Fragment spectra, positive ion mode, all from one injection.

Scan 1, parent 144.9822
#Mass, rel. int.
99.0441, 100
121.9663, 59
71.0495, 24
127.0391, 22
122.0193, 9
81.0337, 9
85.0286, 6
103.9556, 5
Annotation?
Unknown. Retention 0.6 min.

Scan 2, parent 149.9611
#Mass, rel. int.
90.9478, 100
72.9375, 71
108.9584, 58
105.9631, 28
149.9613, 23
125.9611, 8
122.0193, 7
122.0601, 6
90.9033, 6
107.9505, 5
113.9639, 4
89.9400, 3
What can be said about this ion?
Likely inorganic or metal-containing ion. Retention 0.6 min.

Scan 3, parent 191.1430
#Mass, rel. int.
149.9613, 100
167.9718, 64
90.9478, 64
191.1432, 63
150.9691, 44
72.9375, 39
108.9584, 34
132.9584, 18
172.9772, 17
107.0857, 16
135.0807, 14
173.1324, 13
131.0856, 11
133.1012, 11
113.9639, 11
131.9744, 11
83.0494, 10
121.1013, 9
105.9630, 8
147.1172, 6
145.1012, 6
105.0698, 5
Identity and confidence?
Ion formula probably C13H19O+. Much of the strong signal is not assigned to this ion. Retention 0.7 min.

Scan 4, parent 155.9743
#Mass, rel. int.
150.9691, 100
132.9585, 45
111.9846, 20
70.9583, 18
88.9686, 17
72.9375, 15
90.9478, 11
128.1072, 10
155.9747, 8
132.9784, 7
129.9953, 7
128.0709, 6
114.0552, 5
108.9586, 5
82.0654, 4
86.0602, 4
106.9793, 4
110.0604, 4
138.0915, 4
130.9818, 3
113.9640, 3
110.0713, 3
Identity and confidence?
Likely inorganic or metal-containing ion. Retention 0.7 min.

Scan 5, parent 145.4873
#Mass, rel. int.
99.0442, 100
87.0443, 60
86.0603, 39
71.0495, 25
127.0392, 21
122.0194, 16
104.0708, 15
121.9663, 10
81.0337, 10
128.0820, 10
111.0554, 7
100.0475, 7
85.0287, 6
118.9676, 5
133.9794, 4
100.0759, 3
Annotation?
No confident match or formula. Retention 1.1 min.

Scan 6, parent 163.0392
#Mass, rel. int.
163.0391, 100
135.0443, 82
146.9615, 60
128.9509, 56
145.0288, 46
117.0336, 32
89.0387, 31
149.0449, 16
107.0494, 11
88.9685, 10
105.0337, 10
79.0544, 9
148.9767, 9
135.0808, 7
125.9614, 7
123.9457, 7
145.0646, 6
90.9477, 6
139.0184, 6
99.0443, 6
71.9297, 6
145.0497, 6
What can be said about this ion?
Ion C9H7O3+, likely [M+H]+ of C9H6O3; structure open. Retention 1.3 min.
Assigned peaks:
163.0391 = C9H7O3+ precursor
145.0288 = C9H5O2+
135.0443 = C8H7O2+
117.0336 = C8H5O+
107.0494 = C7H7O+
105.0337 = C7H5O+
89.0387 = C7H5+
79.0544 = C6H7+
Ranked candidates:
Caffeic acid, O=C(O)C=Cc1ccc(O)c(O)c1 as [M+H-H2O]+, p=0.10
2-hydroxycyclohepta[b]furan-8-one, O=c1ccccc2cc(O)oc12 as [M+H]+, p=0.10
5,6-dihydroxyinden-1-one, O=C1C=Cc2cc(O)c(O)cc21 as [M+H]+, p=0.07
none of these, p=0.73

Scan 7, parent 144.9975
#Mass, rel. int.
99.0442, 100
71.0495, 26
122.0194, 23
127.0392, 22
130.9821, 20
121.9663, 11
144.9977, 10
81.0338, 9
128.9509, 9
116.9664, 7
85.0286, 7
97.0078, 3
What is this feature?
By mass alone: 85.0286 C4H5O2+, 81.0338 C5H5O+. Retention 1.5 min.

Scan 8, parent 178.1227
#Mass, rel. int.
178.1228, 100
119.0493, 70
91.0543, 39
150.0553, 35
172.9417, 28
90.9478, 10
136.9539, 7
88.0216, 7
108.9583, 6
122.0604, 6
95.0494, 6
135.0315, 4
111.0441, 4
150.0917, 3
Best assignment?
The ion is C11H16NO+. This scan alone may not settle the call. Retention 2.2 min.
Assigned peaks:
178.1228 = C11H16NO+ precursor
150.0917 = C9H12NO+
122.0604 = C7H8NO+
119.0493 = C8H7O+
95.0494 = C6H7O+
91.0543 = C7H7+
Ranked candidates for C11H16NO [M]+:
[(E)-2-(4-hydroxyphenyl)ethenyl]-trimethylazanium, C[N+](C)(C)C=Cc1ccc(O)cc1, p=0.11
trimethyl(phenacyl)azanium, C[N+](C)(C)CC(=O)c1ccccc1, p=0.09
trimethyl-(4-methylbenzoyl)azanium, Cc1ccc(C(=O)[N+](C)(C)C)cc1, p=0.05
(2-formylphenyl)methyl-trimethylazanium, C[N+](C)(C)Cc1ccccc1C=O, p=0.05
none of these, p=0.70

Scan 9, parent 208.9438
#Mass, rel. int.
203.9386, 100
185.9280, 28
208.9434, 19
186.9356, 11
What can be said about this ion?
Likely inorganic or metal-containing ion. Retention 2.7 min.

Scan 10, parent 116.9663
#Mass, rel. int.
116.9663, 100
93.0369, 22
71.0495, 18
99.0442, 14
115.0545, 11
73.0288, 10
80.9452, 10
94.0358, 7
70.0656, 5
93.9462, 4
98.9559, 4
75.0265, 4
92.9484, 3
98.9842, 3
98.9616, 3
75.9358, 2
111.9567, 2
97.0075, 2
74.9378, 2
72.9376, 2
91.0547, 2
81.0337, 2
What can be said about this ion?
Neutral losses: H2O to 98.9559, 2 H2O to 80.9452. Retention 5.7 min.

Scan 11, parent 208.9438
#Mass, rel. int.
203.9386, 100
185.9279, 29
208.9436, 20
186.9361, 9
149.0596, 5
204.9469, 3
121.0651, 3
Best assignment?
Likely inorganic or metal-containing ion. Retention 7.1 min.

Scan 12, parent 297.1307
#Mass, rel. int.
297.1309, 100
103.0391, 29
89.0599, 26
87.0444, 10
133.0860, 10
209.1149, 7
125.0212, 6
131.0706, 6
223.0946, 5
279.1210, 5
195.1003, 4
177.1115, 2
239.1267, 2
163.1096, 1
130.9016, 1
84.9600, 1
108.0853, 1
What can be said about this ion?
Neutral losses: H2O to 279.1210. By mass alone: 133.0860 C6H13O3+, 131.0706 C6H11O3+, 103.0391 C4H7O3+, 89.0599 C4H9O2+, 87.0444 C4H7O2+. Candidate ion formulas, none certain: C13H22NaO6+ (score 0.12, explains 80%). Retention 8.1 min.

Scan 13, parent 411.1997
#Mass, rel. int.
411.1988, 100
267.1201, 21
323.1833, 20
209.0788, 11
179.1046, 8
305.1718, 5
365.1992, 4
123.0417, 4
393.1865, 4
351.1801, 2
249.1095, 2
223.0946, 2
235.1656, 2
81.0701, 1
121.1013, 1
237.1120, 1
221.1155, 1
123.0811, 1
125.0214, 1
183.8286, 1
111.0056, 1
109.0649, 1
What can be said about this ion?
Ion C19H32NaO8+, likely [M+Na]+ of C19H32O8; structure open. Retention 8.7 min.
Assigned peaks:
411.1988 = C19H32NaO8+ precursor
351.1801 = C19H27O6+
323.1833 = C16H28NaO5+
305.1718 = C16H26NaO4+
267.1201 = C12H20NaO5+
249.1095 = C12H18NaO4+
237.1120 = C13H17O4+
223.0946 = C10H16NaO4+
221.1155 = C11H18NaO3+
209.0788 = C9H14NaO4+
179.1046 = C9H16NaO2+
125.0214 = C4H6NaO3+
123.0811 = C8H11O+
123.0417 = C5H8NaO2+
121.1013 = C9H13+
111.0056 = C3H4NaO3+
109.0649 = C7H9O+
81.0701 = C6H9+

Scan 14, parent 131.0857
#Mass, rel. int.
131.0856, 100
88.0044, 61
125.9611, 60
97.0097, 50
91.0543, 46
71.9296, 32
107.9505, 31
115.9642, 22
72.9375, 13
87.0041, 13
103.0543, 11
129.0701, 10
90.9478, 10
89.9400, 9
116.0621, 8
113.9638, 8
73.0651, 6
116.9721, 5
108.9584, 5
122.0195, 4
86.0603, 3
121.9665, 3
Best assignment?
Ion formula probably C10H11+. Much of the strong signal is not assigned to this ion. Retention 8.8 min.

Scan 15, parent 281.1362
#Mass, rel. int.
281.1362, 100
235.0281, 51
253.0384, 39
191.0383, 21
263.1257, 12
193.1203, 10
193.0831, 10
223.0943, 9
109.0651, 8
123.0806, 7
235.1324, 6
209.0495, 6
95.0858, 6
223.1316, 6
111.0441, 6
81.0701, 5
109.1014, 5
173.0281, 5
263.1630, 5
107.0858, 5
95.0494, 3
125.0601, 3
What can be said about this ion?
Neutral losses: H2O to 263.1257. By mass alone: 125.0601 C7H9O2+, 123.0806 C8H11O+, 111.0441 C6H7O2+, 109.1014 C8H13+, 109.0651 C7H9O+, 107.0858 C8H11+, 95.0858 C7H11+, 95.0494 C6H7O+, 81.0701 C6H9+. Retention 9.3 min.

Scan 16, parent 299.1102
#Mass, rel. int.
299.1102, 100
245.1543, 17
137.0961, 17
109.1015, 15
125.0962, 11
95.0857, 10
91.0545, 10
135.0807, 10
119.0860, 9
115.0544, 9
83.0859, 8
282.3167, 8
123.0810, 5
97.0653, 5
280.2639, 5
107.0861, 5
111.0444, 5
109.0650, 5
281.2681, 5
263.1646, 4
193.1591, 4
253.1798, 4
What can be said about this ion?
By mass alone: 137.0961 C9H13O+, 135.0807 C9H11O+, 125.0962 C8H13O+, 123.0810 C8H11O+, 119.0860 C9H11+, 115.0544 C9H7+, 111.0444 C6H7O2+, 109.1015 C8H13+, 109.0650 C7H9O+, 107.0861 C8H11+, 97.0653 C6H9O+, 95.0857 C7H11+, 91.0545 C7H7+, 83.0859 C6H11+. Retention 9.9 min.

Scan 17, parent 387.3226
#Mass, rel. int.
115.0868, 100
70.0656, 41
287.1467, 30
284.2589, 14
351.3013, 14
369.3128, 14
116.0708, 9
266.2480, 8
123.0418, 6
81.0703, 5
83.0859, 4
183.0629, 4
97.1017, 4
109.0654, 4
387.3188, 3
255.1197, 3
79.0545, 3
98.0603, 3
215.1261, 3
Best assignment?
[M+H]+ of C21H42N2O4; a weak lead is 3-hydroxyhexadecanoyl ornithine, CCCCCCCCCCCCCC(O)CC(=O)NC(CCCN)C(=O)O or something close to it. Likely class: Carboxylic acids and derivatives. Retention 9.9 min.
Assigned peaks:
387.3188 = C21H43N2O4+ precursor
369.3128 = C21H41N2O3+
351.3013 = C21H39N2O2+
284.2589 = C17H34NO2+
266.2480 = C17H32NO+
116.0708 = C5H10NO2+
115.0868 = C5H11N2O+
81.0703 = C6H9+
70.0656 = C4H8N+
Ranked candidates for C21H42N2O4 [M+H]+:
3-hydroxyhexadecanoyl ornithine, CCCCCCCCCCCCCC(O)CC(=O)NC(CCCN)C(=O)O, p=0.54
none of these, p=0.46

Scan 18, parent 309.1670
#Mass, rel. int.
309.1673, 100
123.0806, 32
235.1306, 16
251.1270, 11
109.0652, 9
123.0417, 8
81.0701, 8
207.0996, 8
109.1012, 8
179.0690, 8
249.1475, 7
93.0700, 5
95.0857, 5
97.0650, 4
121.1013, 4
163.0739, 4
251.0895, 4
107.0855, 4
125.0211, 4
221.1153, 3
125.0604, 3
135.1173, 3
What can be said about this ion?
Ion formula probably C15H26NaO5+. Retention 10.1 min.
Assigned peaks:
309.1673 = C15H26NaO5+ precursor
251.0895 = C11H16NaO5+
235.1306 = C12H20NaO3+
221.1153 = C11H18NaO3+
207.0996 = C10H16NaO3+
179.0690 = C8H12NaO3+
163.0739 = C8H12NaO2+
135.1173 = C10H15+
125.0604 = C7H9O2+
125.0211 = C4H6NaO3+
123.0806 = C8H11O+
123.0417 = C5H8NaO2+
121.1013 = C9H13+
109.1012 = C8H13+
109.0652 = C7H9O+
107.0855 = C8H11+
97.0650 = C6H9O+
95.0857 = C7H11+
93.0700 = C7H9+
81.0701 = C6H9+

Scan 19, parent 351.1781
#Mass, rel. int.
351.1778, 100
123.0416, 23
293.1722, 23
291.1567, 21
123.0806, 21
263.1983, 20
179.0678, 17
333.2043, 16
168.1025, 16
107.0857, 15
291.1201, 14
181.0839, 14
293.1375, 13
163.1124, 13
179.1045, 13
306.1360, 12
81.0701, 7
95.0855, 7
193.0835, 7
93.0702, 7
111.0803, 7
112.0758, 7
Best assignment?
Ion formula probably C17H28NaO6+. Retention 10.2 min.
Assigned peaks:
351.1778 = C17H28NaO6+ precursor
293.1722 = C15H26NaO4+
291.1567 = C15H24NaO4+
291.1201 = C14H20NaO5+
263.1983 = C15H28NaO2+
193.0835 = C9H14NaO3+
181.0839 = C8H14NaO3+
179.1045 = C9H16NaO2+
179.0678 = C8H12NaO3+
163.1124 = C11H15O+
123.0806 = C8H11O+
123.0416 = C5H8NaO2+
111.0803 = C7H11O+
107.0857 = C8H11+
95.0855 = C7H11+
93.0702 = C7H9+
81.0701 = C6H9+

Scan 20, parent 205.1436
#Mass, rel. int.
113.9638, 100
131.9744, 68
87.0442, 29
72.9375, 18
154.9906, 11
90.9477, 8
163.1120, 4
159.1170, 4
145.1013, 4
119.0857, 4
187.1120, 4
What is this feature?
Likely inorganic or metal-containing ion. Retention 10.2 min.

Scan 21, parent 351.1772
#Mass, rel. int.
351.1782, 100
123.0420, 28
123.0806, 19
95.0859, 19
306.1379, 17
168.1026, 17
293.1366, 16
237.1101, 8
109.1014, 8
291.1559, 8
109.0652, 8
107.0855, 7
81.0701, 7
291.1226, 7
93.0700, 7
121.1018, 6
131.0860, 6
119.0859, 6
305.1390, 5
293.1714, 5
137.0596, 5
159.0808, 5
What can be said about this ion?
Ion formula probably C17H28NaO6+. Retention 10.6 min.
Assigned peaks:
351.1782 = C17H28NaO6+ precursor
293.1366 = C14H22NaO5+
237.1101 = C11H18NaO4+
159.0808 = C11H11O+
137.0596 = C8H9O2+
131.0860 = C10H11+
123.0806 = C8H11O+
123.0420 = C5H8NaO2+
121.1018 = C9H13+
119.0859 = C9H11+
109.1014 = C8H13+
109.0652 = C7H9O+
107.0855 = C8H11+
95.0859 = C7H11+
93.0700 = C7H9+
81.0701 = C6H9+

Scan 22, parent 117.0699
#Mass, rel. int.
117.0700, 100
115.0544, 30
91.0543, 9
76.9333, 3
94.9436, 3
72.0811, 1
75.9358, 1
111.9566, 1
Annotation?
The ion is C9H9+. Retention 10.8 min.

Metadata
Mass spectrometer: Q Exactive
This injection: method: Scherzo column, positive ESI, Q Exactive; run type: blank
Title: Tomato Endophyte Positive Mode
Keywords: Tomato, Endophyte
